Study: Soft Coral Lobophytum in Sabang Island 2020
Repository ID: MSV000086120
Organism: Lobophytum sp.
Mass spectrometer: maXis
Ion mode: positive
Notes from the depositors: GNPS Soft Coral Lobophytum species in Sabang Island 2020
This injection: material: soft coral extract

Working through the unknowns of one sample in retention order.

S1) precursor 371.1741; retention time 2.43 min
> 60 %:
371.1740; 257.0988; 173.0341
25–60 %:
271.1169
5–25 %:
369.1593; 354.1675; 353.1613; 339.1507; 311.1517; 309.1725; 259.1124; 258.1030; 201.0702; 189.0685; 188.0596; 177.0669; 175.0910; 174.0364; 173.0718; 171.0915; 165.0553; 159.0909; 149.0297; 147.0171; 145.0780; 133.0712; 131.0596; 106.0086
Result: Losses from the precursor: C2H4O2 to 311.1517. Small ions: 173.0341 C9H5N2O2+, 171.0915 C11H11N2+. Formula: undetermined. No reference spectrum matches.

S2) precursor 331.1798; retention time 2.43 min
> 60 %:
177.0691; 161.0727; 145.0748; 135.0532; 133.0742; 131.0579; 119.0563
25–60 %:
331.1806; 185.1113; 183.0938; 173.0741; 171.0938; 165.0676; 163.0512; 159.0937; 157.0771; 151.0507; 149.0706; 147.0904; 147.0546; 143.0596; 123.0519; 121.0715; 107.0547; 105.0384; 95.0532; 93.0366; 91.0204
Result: Small ions: 149.0706 C8H9N2O+. Formula: undetermined. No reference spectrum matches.

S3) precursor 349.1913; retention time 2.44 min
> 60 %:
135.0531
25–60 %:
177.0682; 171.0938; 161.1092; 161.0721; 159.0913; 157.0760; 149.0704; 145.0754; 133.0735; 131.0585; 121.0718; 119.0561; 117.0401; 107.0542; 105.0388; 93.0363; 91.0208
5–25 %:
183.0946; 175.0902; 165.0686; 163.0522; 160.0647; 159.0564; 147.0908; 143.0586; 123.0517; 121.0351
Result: Small ions: 157.0760 C10H9N2+, 149.0704 C8H9N2O+. Formula: undetermined. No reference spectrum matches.

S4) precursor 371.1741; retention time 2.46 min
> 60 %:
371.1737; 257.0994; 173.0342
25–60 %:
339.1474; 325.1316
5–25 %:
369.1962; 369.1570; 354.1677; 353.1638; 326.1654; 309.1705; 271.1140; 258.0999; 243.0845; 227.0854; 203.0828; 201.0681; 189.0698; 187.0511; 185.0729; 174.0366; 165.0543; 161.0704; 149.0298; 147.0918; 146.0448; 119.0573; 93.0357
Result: Losses from the precursor: CH4O to 339.1474, C2H6O to 325.1316. Small ions: 161.0704 C9H9N2O+, 146.0448 C5H8NO4+. Formula: undetermined. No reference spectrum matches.

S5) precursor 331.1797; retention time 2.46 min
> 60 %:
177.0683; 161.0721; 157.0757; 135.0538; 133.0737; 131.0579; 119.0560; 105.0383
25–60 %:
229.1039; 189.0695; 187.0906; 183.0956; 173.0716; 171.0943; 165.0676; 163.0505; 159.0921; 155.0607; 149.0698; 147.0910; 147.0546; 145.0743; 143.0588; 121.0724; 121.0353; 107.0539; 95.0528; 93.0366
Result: Small ions: 157.0757 C10H9N2+, 155.0607 C10H7N2+. Formula: undetermined. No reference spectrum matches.

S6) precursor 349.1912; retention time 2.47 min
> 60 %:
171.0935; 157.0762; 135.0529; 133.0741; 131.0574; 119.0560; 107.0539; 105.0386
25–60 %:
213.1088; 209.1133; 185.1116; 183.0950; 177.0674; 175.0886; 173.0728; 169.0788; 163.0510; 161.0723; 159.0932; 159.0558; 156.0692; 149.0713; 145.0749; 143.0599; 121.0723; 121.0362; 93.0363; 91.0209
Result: Small ions: 157.0762 C10H9N2+. Formula: undetermined. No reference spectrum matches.

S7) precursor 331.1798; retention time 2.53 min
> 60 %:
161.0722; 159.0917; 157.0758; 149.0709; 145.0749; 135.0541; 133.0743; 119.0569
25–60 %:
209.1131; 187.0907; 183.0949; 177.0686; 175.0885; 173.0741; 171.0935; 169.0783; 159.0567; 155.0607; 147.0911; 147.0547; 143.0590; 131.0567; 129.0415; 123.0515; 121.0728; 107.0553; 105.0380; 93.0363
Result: Small ions: 157.0758 C10H9N2+, 155.0607 C10H7N2+. Formula: undetermined. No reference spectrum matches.

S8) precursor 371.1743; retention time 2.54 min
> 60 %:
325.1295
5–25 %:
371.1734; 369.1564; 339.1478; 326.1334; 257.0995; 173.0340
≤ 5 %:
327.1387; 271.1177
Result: Losses from the precursor: CH4O to 339.1478. Small ions: 173.0340 C9H5N2O2+. Formula: undetermined. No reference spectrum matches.

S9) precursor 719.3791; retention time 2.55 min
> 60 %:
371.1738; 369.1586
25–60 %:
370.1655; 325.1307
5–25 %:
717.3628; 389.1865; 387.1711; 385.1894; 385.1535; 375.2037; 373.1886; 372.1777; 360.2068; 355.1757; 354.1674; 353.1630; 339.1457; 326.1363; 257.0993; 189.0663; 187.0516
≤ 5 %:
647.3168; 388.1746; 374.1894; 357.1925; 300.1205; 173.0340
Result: Formula candidates: C34H59N2O12S+ 0.22. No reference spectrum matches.

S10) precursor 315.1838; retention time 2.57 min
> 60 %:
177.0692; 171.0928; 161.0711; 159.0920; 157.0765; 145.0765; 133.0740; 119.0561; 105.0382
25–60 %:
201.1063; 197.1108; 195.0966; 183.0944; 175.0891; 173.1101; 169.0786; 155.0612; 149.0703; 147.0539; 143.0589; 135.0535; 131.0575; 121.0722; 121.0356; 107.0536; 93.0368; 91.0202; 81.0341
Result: Small ions: 157.0765 C10H9N2+, 145.0765 C9H9N2+. Formula: undetermined. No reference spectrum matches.

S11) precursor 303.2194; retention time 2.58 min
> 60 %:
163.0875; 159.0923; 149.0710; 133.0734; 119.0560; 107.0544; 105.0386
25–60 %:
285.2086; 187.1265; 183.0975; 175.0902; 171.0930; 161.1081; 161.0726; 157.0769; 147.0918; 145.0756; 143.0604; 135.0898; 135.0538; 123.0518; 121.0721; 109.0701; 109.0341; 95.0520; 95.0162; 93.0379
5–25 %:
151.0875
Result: Losses from the precursor: H2O to 285.2086. Small ions: 145.0756 C9H9N2+, 143.0604 C9H7N2+. Formula: undetermined. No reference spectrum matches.

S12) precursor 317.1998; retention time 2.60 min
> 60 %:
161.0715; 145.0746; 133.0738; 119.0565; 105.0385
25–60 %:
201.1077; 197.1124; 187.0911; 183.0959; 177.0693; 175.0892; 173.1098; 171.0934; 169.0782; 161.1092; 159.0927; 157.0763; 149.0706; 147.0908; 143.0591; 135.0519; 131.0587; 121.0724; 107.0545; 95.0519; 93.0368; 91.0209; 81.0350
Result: Small ions: 157.0763 C10H9N2+. Formula: undetermined. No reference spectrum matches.

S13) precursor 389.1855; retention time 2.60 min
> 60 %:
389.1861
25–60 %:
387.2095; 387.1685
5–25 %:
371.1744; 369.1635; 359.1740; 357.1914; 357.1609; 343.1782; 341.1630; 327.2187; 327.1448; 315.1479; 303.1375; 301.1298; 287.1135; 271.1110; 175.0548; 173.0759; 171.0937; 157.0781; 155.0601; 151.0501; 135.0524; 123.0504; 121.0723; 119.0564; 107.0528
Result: Losses from the precursor: H2O to 371.1744, CH2O to 359.1740. Formula: undetermined. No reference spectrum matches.

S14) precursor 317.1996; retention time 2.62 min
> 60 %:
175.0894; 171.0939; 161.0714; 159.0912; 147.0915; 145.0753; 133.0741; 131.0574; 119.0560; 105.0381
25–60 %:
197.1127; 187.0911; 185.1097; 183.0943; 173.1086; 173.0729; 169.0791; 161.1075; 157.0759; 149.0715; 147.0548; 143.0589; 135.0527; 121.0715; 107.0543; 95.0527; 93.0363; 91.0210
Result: Small ions: 161.1075 C10H13N2+, 157.0759 C10H9N2+. Formula: undetermined. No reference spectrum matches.

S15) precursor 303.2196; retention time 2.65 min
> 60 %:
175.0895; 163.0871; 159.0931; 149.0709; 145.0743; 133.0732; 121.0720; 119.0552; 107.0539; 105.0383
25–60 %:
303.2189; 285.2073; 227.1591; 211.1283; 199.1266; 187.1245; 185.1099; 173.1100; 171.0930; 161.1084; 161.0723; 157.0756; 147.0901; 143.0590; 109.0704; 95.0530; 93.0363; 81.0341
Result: Losses from the precursor: H2O to 285.2073. Formula: undetermined. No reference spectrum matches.

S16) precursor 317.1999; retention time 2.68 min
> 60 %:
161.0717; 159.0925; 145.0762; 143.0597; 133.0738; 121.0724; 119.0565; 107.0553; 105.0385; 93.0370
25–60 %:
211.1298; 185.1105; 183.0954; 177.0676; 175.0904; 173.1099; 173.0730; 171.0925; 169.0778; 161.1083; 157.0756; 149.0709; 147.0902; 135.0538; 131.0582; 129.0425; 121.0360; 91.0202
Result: Small ions: 157.0756 C10H9N2+, 145.0762 C9H9N2+. Formula: undetermined. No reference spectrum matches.

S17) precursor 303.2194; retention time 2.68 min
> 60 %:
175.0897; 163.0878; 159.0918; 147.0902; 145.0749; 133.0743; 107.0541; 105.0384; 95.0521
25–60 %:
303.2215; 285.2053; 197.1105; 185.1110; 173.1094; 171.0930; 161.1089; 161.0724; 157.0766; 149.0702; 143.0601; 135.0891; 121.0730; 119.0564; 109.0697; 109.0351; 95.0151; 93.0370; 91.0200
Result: Small ions: 143.0601 C9H7N2+. Formula: undetermined. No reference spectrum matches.

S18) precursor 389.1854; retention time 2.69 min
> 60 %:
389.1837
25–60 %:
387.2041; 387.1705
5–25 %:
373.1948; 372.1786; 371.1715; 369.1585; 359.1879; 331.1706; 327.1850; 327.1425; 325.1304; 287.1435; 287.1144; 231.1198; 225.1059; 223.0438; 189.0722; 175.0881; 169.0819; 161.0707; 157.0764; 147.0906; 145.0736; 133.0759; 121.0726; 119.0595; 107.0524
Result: Small ions: 157.0764 C10H9N2+. Formula: undetermined. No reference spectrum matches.

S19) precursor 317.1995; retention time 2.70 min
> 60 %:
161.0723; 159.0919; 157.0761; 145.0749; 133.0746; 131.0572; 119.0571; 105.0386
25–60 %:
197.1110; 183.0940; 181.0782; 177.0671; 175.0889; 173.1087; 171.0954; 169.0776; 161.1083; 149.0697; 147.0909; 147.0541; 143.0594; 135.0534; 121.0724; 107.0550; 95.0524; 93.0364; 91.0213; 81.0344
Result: Small ions: 157.0761 C10H9N2+. Formula: undetermined. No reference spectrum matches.
